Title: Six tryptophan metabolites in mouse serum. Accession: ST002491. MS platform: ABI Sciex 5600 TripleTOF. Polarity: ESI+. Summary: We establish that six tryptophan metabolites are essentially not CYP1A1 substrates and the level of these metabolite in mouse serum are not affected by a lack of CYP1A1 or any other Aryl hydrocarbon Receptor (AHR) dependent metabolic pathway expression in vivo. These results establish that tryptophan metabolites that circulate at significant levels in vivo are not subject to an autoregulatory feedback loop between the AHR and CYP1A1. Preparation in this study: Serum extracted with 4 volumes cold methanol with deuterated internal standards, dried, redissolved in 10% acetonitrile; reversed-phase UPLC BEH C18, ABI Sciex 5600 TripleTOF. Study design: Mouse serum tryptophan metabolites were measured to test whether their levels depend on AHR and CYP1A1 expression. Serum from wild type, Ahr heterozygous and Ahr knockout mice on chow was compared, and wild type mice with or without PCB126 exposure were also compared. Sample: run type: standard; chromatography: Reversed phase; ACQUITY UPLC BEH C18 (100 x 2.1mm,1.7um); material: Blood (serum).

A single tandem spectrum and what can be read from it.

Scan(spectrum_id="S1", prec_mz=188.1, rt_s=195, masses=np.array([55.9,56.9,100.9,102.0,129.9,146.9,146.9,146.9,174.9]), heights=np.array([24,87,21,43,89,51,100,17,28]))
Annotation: Likely inorganic or metal-containing ion. A better scan would help confirm this. (p = 0.78)
